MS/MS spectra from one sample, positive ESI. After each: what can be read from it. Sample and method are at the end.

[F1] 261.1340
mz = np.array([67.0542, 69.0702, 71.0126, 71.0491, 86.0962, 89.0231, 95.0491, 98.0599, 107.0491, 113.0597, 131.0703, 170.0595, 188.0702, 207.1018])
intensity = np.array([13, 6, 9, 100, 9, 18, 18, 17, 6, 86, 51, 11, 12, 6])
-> Fragments: 131.0703 C6H11O3+, 113.0597 C6H9O2+, 89.0231 C3H5O3+, 71.0491 C4H7O+. Ion formula probably C12H21O6+. Confidence 0.77. Retention time: 3.7 min.

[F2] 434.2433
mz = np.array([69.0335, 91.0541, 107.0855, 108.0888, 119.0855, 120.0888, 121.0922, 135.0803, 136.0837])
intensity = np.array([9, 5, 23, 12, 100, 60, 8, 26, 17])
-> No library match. Ranked ion formulas (unconfirmed): C26H32N3O3+ (score 0.79, explains 80%). If right, neutral C26H31N3O3, [M+H]+. Low-mass fragments fit 135.0803 C9H11O+, 119.0855 C9H11+, 107.0855 C8H11+. Retention time: 6.7 min.

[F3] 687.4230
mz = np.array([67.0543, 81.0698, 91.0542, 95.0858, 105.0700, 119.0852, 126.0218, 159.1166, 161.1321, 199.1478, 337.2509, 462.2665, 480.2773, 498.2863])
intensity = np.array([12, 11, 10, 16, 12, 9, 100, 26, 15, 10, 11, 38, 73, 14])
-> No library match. Formula: undetermined. Low-mass fragments fit 161.1321 C12H17+, 159.1166 C12H15+, 95.0858 C7H11+. Retention time: 6.4 min.

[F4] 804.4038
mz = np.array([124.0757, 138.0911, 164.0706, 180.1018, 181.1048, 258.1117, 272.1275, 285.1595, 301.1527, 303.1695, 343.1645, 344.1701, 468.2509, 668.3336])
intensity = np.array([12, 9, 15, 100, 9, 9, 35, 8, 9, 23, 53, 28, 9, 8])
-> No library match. Formula: undetermined. Low-mass fragments fit 138.0911 C8H12NO+, 124.0757 C7H10NO+. Retention time: 5.2 min.

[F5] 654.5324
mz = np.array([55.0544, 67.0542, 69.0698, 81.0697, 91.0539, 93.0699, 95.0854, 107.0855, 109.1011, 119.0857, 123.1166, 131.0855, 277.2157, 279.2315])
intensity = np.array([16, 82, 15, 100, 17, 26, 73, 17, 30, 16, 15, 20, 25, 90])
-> Ion formula probably C38H72NO7+. Confidence 0.77. Retention time: 8.4 min.

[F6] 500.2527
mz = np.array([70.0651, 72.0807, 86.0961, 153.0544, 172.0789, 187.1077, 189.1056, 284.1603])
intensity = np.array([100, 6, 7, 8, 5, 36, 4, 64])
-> Ion formula probably C28H35N3NaO4+. Another ion of the same compound would help confirm this. Confidence 0.56. Retention time: 3.7 min.

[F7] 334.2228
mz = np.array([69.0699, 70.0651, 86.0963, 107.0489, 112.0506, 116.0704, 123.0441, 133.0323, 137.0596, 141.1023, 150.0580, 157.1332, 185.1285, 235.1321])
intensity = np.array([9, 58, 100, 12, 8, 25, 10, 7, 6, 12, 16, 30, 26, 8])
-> Ion formula probably C16H32NO6+. Another ion of the same compound would help confirm this. Confidence 0.85. Retention time: 3.7 min.

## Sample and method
Source: Mus musculus
Instrument: Q Exactive
Title: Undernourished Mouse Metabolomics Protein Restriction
